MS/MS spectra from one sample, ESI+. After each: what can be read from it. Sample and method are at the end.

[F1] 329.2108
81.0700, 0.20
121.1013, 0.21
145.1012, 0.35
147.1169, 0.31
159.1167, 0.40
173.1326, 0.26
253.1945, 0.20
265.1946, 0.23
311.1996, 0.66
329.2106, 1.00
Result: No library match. No confident formula. Losses from the precursor: H2O to 311.1996, CH2O2 + H2O to 265.1946. By mass alone: 173.1326 C13H17+, 159.1167 C12H15+, 147.1169 C11H15+, 145.1012 C11H13+, 121.1013 C9H13+, 81.0700 C6H9+. RT 174 s.

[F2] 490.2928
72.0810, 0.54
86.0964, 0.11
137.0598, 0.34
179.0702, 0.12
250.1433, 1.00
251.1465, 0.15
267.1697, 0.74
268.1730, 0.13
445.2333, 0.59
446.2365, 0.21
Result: Ion formula probably C26H40N3O6+. RT 175 s.
Peak assignments: 72.0810 C4H10N+; 86.0964 C5H12N+; 137.0598 C8H9O2+; 179.0702 C10H11O3+; 250.1433 C14H20NO3+; 267.1697 C14H23N2O3+; 445.2333 C24H33N2O6+ loss of C2H7N

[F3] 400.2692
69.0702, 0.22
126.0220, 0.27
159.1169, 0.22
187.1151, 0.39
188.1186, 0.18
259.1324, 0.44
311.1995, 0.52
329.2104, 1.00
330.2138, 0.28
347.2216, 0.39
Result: Ion C21H38NO6+, likely [M+NH4]+ of C21H34O6; structure open. Likely class: Steroids and steroid derivatives. This scan alone may not settle the call. RT 176 s.
Peak assignments: 69.0702 C5H9+; 159.1169 C12H15+; 311.1995 C21H27O2+ loss of H11NO4; 329.2104 C21H29O3+ loss of H9NO3; 347.2216 C21H31O4+ loss of 2 H2O + NH3

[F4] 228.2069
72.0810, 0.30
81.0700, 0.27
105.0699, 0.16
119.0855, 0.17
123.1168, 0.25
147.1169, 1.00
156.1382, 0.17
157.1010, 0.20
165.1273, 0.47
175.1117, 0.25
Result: Ion formula probably C12H26N3O+. This spectrum alone may not be enough to confirm it. RT 176 s.

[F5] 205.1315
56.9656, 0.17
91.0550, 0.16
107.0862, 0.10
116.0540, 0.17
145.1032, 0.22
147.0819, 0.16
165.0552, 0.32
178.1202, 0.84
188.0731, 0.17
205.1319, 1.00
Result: Ion formula probably C10H18N2NaO+. This scan alone may not settle the call. RT 177 s.

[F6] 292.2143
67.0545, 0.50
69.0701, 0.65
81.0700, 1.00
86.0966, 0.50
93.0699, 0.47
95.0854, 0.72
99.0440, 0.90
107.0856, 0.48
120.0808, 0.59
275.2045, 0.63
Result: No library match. No confident formula. By mass alone: 86.0966 C5H12N+, 81.0700 C6H9+, 69.0701 C5H9+, 67.0545 C5H7+. Often a marker: 86.0966 (leucine or isoleucine immonium); isomers are possible. RT 177 s.

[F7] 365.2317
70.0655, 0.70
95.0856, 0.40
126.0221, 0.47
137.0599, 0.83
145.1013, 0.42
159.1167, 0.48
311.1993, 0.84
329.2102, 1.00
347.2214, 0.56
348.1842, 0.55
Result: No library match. No confident formula. Losses from the precursor: H2O to 347.2214, 2 H2O to 329.2102, 3 H2O to 311.1993. By mass alone: 159.1167 C12H15+, 145.1013 C11H13+, 95.0856 C7H11+, 70.0655 C4H8N+. Often a marker: 70.0655 (proline immonium); isomers are possible. RT 178 s.

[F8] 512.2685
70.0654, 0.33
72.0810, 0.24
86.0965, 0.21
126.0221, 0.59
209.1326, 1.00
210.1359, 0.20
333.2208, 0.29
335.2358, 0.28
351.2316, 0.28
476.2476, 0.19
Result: Ion formula probably C26H42NO7S+. RT 178 s.
Peak assignments: 70.0654 C4H8N+; 72.0810 C4H10N+; 86.0965 C5H12N+; 126.0221 C2H8NO3S+; 209.1326 C16H17+; 333.2208 C24H29O+ loss of C2H13NO6S; 335.2358 C24H31O+ loss of C2H11NO6S; 351.2316 C24H31O2+ loss of C2H11NO5S; 476.2476 C26H38NO5S+ loss of 2 H2O

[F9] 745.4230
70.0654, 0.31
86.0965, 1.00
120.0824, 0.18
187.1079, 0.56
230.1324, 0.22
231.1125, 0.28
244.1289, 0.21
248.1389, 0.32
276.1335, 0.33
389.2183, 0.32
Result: Ion formula probably C36H57N8O9+. Likely class: Polypeptides. RT 179 s.
Peak assignments: 70.0654 C4H8N+; 86.0965 C5H12N+; 187.1079 C8H15N2O3+; 231.1125 C13H15N2O2+; 248.1389 C13H18N3O2+; 276.1335 C14H18N3O3+

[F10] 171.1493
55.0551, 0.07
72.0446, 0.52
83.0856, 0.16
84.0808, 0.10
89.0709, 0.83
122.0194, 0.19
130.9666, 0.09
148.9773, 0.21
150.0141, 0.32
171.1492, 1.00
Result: Tentatively 3-Cyclohexyl-1,1-dimethylurea, CN(C)C(=O)NC1CCCCC1 (C9H18N2O, [M+H]+). RT 179 s.
Peak assignments: 55.0551 C4H7+ loss of C5H12N2O; 72.0446 C3H6NO+ loss of C6H13N; 83.0856 C6H11+ loss of C3H8N2O; 84.0808 C5H10N+ loss of C4H9NO; 89.0709 C3H9N2O+ loss of C6H10; 171.1492 precursor
Ranked candidates for C9H18N2O [M+H]+: 3-Cyclohexyl-1,1-dimethylurea, CN(C)C(=O)NC1CCCCC1, p=0.62; something else, p=0.38

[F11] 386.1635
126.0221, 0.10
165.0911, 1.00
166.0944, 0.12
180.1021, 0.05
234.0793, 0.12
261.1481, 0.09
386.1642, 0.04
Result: Tentatively alpha-CEHC taurine, Cc1c(C)c2c(c(C)c1O)CCC(C)(CCC(=O)NCCS(=O)(=O)O)O2 (C18H27NO6S, [M+H]+). Likely class: Benzopyrans. RT 180 s.
Peak assignments: 126.0221 C2H8NO3S+; 165.0911 C10H13O2+; 180.1021 C10H14NO2+; 234.0793 C9H16NO4S+ loss of C9H12O2; 261.1481 C16H21O3+ loss of C2H7NO3S; 386.1642 precursor
Ranked candidates for C18H27NO6S [M+H]+: alpha-CEHC taurine, Cc1c(C)c2c(c(C)c1O)CCC(C)(CCC(=O)NCCS(=O)(=O)O)O2, p=0.67; something else, p=0.33

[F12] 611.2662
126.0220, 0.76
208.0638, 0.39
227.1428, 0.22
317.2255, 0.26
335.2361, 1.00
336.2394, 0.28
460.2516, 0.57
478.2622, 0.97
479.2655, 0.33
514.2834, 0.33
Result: Ion C26H47N2O10S2+, likely [M+NH4]+ of C26H43NO10S2; structure open. RT 180 s.
Peak assignments: 126.0220 C2H8NO3S+; 208.0638 C7H14NO4S+; 227.1428 C16H19O+; 460.2516 C22H38NO9+ loss of C4H9NOS2; 514.2834 C26H44NO7S+ loss of H3NO3S

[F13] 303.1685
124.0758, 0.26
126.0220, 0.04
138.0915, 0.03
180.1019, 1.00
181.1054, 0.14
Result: Ion formula probably C17H23N2O3+. RT 182 s.
Peak assignments: 124.0758 C7H10NO+ loss of C10H13NO2; 180.1019 C10H14NO2+ loss of C7H9NO

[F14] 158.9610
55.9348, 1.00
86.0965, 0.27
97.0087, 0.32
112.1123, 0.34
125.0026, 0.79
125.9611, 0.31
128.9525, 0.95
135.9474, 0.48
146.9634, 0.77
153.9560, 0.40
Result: Reads as inorganic or metal-containing ion. RT 182 s.

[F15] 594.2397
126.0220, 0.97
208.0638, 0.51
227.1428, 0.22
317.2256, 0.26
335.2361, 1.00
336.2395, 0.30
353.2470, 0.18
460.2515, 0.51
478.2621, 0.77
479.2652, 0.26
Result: Ion C26H44NO10S2+, likely [M+H]+ of C26H43NO10S2; structure open. Likely class: Steroids and steroid derivatives. RT 182 s.
Peak assignments: 126.0220 C2H8NO3S+; 208.0638 C7H14NO4S+; 227.1428 C16H19O+; 317.2256 C24H29+; 335.2361 C24H31O+; 353.2470 C24H33O2+; 460.2515 C22H38NO9+ loss of C4H6OS2
Ranked candidates for C26H43NO10S2 [M+H]+: CC(CCC(=O)NCCS(=O)(=O)O)C1CCC2C3C(=O)CC4CC(OS(=O)(=O)O)CCC4(C)C3CC(O)C12C (in silico), p=0.04; CC(CCC(=O)NCCS(=O)(=O)O)C1CCC2C3C(OS(=O)(=O)O)CC4CC(=O)CCC4(C)C3CC(O)C12C (in silico), p=0.03; CC(CCC(=O)NCCS(=O)(=O)O)C1CCC2C3C(O)CC4CC(=O)CCC4(C)C3CC(OS(=O)(=O)O)C12C (in silico), p=0.03; something else, p=0.90

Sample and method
Sample origin: Mus musculus
MS platform: Q-Exactive
Preparation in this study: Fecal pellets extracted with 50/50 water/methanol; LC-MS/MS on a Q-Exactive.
Time: collection 7
Dose: 4 weeks
Cage: 11
Treatment: room air control
Genotype: LDLR knockout
Latitude and longitude as deposited: 32.84 N, 117.26 W
Material: feces
Extract: 50/50 water/methanol
Medium: high-fat diet
Setting: On counter
Title: Mouse Fecal Metabolites
